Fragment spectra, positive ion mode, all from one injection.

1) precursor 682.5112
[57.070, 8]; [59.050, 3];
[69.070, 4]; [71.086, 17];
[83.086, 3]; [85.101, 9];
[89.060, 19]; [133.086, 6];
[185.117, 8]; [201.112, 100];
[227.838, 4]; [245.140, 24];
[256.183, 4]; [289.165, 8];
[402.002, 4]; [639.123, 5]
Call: Best ion formula, uncertain: C35H72NO11+. Estimated probability 0.58. Eluted at 7.9 min.
Assigned peaks: m/z 57.070 C4H9+; m/z 69.070 C5H9+; m/z 71.086 C5H11+; m/z 85.101 C6H13+; m/z 89.060 C4H9O2+; m/z 133.086 C6H13O3+; m/z 185.117 C10H17O3+; m/z 201.112 C10H17O4+; m/z 245.140 C12H21O5+; m/z 289.165 C14H25O6+

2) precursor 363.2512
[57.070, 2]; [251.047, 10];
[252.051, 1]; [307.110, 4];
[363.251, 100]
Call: Best ion formula, uncertain: C20H36NaO4+. This ion alone may not settle the call. Eluted at 7.8 min.

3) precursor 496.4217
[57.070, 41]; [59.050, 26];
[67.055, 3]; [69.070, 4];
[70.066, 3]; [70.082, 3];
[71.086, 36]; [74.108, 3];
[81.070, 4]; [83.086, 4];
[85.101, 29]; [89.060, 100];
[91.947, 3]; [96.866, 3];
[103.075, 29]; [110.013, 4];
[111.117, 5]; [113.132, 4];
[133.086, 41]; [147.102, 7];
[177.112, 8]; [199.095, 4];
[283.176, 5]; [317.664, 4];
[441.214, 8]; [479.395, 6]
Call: Tentatively 3,6,9,12,15,18-Hexaoxadotriacontan-1-ol, CCCCCCCCCCCCCCOCCOCCOCCOCCOCCOCCO or a related isomer (C26H54O7, [M+NH4]+). Estimated probability 0.52. Eluted at 7.9 min.
Ranked candidates for C26H54O7 [M+NH4]+: 3,6,9,12,15,18-Hexaoxadotriacontan-1-ol, CCCCCCCCCCCCCCOCCOCCOCCOCCOCCOCCO 0.39; something else 0.61
Assigned peaks: m/z 57.070 C4H9+; m/z 59.050 C3H7O+; m/z 71.086 C5H11+; m/z 81.070 C6H9+; m/z 83.086 C6H11+; m/z 85.101 C6H13+; m/z 103.075 C5H11O2+; m/z 111.117 C8H15+; m/z 147.102 C7H15O3+; m/z 283.176 C12H27O7+; m/z 479.395 C26H55O7+ (NH3 lost)

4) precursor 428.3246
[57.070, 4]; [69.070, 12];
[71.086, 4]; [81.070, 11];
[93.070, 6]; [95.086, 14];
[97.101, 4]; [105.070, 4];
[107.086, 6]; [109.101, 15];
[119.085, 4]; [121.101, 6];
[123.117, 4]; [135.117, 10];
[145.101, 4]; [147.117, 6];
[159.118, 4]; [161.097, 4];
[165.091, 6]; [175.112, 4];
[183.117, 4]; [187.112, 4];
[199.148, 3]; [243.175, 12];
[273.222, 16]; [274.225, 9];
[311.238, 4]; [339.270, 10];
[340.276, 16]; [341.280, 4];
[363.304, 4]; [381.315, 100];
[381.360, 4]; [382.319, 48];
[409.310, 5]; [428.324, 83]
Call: By mass alone: 147.117 C11H15+, 135.117 C10H15+, 121.101 C9H13+, 109.101 C8H13+, 107.086 C8H11+, 95.086 C7H11+, 93.070 C7H9+, 81.070 C6H9+, 69.070 C5H9+. No formula scored well. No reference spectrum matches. Eluted at 7.8 min.

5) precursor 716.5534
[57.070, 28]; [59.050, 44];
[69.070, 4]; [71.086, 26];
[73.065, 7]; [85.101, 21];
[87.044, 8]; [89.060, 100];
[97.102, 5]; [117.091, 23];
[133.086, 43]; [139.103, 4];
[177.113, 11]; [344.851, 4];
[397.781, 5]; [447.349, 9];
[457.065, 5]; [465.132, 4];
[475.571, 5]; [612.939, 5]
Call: Tentatively CCCCCCCCCCCCCCOCCOCCOCCOCCOCCOCCOCCOCCOCCOCCOCCO or a related isomer (C36H74O12, [M+NH4]+). Estimated probability 0.55. Eluted at 7.8 min.
Ranked candidates for C36H74O12 [M+NH4]+: CCCCCCCCCCCCCCOCCOCCOCCOCCOCCOCCOCCOCCOCCOCCOCCO 0.55; something else 0.45
Assigned peaks: m/z 57.070 C4H9+; m/z 59.050 C3H7O+; m/z 69.070 C5H9+; m/z 71.086 C5H11+; m/z 73.065 C4H9O+; m/z 85.101 C6H13+; m/z 87.044 C4H7O2+; m/z 89.060 C4H9O2+; m/z 97.102 C7H13+; m/z 117.091 C6H13O2+; m/z 133.086 C6H13O3+; m/z 177.113 C8H17O4+

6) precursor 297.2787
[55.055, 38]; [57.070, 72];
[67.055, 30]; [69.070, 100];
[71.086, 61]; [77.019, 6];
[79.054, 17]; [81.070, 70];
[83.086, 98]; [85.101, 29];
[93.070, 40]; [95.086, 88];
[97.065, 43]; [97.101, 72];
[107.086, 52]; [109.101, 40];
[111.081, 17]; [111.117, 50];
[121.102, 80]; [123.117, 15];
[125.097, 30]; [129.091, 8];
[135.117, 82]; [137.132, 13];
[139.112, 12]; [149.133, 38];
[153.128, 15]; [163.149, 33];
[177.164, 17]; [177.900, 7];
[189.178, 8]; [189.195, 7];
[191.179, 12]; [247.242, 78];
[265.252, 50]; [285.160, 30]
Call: Tentatively the lipid FA 18:1 methyl ester (C19H36O2, [M+H]+). Estimated probability 0.65. Eluted at 7.9 min.
Assigned peaks: m/z 55.055 C4H7+; m/z 57.070 C4H9+; m/z 67.055 C5H7+; m/z 69.070 C5H9+; m/z 71.086 C5H11+; m/z 79.054 C6H7+; m/z 81.070 C6H9+; m/z 83.086 C6H11+; m/z 85.101 C6H13+; m/z 93.070 C7H9+; m/z 95.086 C7H11+; m/z 97.065 C6H9O+; m/z 97.101 C7H13+; m/z 107.086 C8H11+; m/z 109.101 C8H13+; m/z 111.081 C7H11O+; m/z 111.117 C8H15+; m/z 121.102 C9H13+; m/z 123.117 C9H15+; m/z 125.097 C8H13O+; m/z 129.091 C7H13O2+; m/z 135.117 C10H15+; m/z 137.132 C10H17+; m/z 139.112 C9H15O+; m/z 149.133 C11H17+; m/z 153.128 C10H17O+; m/z 163.149 C12H19+; m/z 247.242 C18H31+ (CH6O2 lost); m/z 265.252 C18H33O+ (CH4O lost)

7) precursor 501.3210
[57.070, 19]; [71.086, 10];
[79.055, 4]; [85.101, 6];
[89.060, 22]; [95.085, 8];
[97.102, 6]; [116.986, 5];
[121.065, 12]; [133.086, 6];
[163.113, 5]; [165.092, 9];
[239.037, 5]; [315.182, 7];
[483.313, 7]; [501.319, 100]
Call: Precursor loses H2O to 483.313. By mass alone: 165.092 C10H13O2+, 133.086 C6H13O3+, 121.065 C8H9O+, 97.102 C7H13+, 95.085 C7H11+, 89.060 C4H9O2+, 85.101 C6H13+, 79.055 C6H7+, 71.086 C5H11+, 57.070 C4H9+. Commonly read as 133.086 (polyethylene glycol unit), 89.060 (polyethylene glycol unit), though other structures fit. No formula scored well. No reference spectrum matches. Eluted at 7.9 min.

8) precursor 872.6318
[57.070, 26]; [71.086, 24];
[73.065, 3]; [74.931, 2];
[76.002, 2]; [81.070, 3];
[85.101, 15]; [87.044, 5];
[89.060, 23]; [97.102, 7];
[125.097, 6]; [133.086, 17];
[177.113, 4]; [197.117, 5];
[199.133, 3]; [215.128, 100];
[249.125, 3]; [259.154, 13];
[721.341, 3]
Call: By mass alone: 133.086 C6H13O3+, 125.097 C8H13O+, 97.102 C7H13+, 89.060 C4H9O2+, 87.044 C4H7O2+, 85.101 C6H13+, 71.086 C5H11+, 57.070 C4H9+. Commonly read as 133.086 (polyethylene glycol unit), 89.060 (polyethylene glycol unit), though other structures fit. No formula scored well. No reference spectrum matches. Eluted at 7.9 min.

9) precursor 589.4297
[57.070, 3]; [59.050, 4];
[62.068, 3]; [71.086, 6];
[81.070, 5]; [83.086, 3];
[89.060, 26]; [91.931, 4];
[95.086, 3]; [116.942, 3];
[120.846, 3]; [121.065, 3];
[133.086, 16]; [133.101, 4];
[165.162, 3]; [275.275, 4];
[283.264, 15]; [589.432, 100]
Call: By mass alone: 133.101 C10H13+, 133.086 C6H13O3+, 121.065 C8H9O+, 95.086 C7H11+, 89.060 C4H9O2+, 83.086 C6H11+, 81.070 C6H9+, 71.086 C5H11+, 59.050 C3H7O+, 57.070 C4H9+. Commonly read as 133.086 (polyethylene glycol unit), 89.060 (polyethylene glycol unit), though other structures fit. Formula candidates: C32H61O9+ (73% of fragment height). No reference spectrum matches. Eluted at 7.9 min.

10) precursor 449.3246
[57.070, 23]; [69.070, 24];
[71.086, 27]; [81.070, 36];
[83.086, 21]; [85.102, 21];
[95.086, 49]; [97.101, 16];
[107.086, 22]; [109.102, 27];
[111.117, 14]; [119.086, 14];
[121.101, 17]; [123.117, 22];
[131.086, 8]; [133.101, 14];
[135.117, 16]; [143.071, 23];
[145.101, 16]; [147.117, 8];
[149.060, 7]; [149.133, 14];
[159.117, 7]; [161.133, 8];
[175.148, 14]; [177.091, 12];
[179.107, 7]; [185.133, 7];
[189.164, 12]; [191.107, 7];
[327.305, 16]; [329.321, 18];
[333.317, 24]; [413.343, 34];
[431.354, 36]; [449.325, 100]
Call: By mass alone: 161.133 C12H17+, 159.117 C12H15+, 149.133 C11H17+, 147.117 C11H15+, 145.101 C11H13+, 143.071 C7H11O3+, 135.117 C10H15+, 133.101 C10H13+, 131.086 C10H11+, 123.117 C9H15+, 121.101 C9H13+, 119.086 C9H11+, 111.117 C8H15+, 109.102 C8H13+, 107.086 C8H11+, 97.101 C7H13+, 95.086 C7H11+, 85.102 C6H13+, 83.086 C6H11+, 81.070 C6H9+, 71.086 C5H11+, 69.070 C5H9+, 57.070 C4H9+. No formula scored well. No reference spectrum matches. Eluted at 7.8 min.

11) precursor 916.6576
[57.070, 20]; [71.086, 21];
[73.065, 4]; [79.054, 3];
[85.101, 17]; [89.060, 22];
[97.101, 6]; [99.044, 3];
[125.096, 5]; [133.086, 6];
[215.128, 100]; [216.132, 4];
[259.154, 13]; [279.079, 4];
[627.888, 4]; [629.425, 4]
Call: By mass alone: 133.086 C6H13O3+, 125.096 C8H13O+, 97.101 C7H13+, 89.060 C4H9O2+, 85.101 C6H13+, 71.086 C5H11+, 57.070 C4H9+. Commonly read as 89.060 (polyethylene glycol unit), though other structures fit. No formula scored well. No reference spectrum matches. Eluted at 7.9 min.

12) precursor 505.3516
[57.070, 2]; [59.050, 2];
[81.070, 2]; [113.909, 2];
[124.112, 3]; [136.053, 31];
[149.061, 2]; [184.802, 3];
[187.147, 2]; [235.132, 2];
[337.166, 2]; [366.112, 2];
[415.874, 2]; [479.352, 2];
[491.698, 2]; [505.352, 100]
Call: By mass alone: 124.112 C8H14N+, 81.070 C6H9+, 59.050 C3H7O+, 57.070 C4H9+. No formula scored well. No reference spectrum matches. Eluted at 7.8 min.

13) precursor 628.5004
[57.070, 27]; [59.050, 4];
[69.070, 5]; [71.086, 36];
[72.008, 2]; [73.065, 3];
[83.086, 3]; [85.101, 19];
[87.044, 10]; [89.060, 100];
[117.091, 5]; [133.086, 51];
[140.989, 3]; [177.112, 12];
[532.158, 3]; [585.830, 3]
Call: Ion C32H70NO10+, likely [M+NH4]+ of C32H66O10; structure open. Class: Organooxygen compounds. Estimated probability 0.97. Eluted at 7.8 min.
Ranked candidates for C32H66O10 [M+NH4]+: CCCCCCCCCCCCCCOCCOCCOCCOCCOCCOCCOCCOCCOCCO 0.30; something else 0.70
Assigned peaks: m/z 57.070 C4H9+; m/z 69.070 C5H9+; m/z 71.086 C5H11+; m/z 85.101 C6H13+; m/z 87.044 C4H7O2+; m/z 89.060 C4H9O2+; m/z 117.091 C6H13O2+; m/z 133.086 C6H13O3+; m/z 177.112 C8H17O4+

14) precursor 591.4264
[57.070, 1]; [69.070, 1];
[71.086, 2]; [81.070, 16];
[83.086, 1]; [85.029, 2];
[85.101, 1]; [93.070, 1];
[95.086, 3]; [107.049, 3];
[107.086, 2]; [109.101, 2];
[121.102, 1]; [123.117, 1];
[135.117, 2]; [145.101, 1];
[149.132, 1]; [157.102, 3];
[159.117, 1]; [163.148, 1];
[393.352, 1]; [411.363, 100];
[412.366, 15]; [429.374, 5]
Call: Tentatively CCC(CCC(C)C1CCC2C3C(=O)C=C4CC(OC5OC(CO)C(O)C(O)C5O)CCC4(C)C3CCC12C)C(C)C or a related isomer (C35H58O7, [M+H]+). Estimated probability 0.67. Eluted at 7.8 min.
Ranked candidates for C35H58O7 [M+H]+: CCC(CCC(C)C1CCC2C3C(=O)C=C4CC(OC5OC(CO)C(O)C(O)C5O)CCC4(C)C3CCC12C)C(C)C 0.67; something else 0.33
Assigned peaks: m/z 81.070 C6H9+; m/z 411.363 C29H47O+; m/z 429.374 C29H49O2+

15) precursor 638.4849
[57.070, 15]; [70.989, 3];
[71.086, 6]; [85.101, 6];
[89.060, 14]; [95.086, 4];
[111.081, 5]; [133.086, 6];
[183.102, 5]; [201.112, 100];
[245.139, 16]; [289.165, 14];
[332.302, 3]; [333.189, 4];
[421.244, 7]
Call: Best ion formula, uncertain: C33H68NO10+. Estimated probability 0.54. Eluted at 7.9 min.
Assigned peaks: m/z 57.070 C4H9+; m/z 71.086 C5H11+; m/z 85.101 C6H13+; m/z 89.060 C4H9O2+; m/z 111.081 C7H11O+; m/z 133.086 C6H13O3+; m/z 183.102 C10H15O3+; m/z 201.112 C10H17O4+; m/z 245.139 C12H21O5+; m/z 289.165 C14H25O6+

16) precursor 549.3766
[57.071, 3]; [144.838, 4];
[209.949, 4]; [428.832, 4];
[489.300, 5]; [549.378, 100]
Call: Composition C30H54NaO7+; not identified further. This ion alone may not settle the call. Eluted at 7.8 min.

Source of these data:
Organism or sample type: Homo sapiens
Mass spectrometer: Q Exactive
This injection: swab type: S3; method: C18 RP-UHPLC Q Exactive positive; material: feces; extract: 50% methanol
Data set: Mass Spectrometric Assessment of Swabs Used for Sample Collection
Tags: Swab, metabolomics, GNPS, feces
Repository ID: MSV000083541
